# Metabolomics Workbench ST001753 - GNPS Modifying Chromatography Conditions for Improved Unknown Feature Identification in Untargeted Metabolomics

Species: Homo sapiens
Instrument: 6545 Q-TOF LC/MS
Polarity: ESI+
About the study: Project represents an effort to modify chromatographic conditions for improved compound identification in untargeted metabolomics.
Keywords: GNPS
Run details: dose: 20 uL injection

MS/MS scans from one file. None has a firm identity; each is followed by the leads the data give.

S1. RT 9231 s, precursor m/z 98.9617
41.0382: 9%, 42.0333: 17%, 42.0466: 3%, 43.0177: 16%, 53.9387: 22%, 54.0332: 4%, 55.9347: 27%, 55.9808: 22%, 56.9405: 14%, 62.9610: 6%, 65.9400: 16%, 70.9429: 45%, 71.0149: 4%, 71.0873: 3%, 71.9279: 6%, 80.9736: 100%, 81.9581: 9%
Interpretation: Likely inorganic or metal-containing ion.

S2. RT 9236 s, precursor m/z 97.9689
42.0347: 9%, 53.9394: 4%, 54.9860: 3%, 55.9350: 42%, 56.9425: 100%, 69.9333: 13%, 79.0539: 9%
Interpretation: Likely inorganic or metal-containing ion.

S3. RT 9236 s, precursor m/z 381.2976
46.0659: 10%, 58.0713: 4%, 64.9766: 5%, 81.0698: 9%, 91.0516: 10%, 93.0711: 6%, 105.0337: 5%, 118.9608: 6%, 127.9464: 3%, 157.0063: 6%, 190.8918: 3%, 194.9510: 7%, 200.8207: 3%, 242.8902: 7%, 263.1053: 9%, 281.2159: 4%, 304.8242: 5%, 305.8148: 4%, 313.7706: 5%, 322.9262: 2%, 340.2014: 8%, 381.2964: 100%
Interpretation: Small ions: 81.0698 C6H9+.
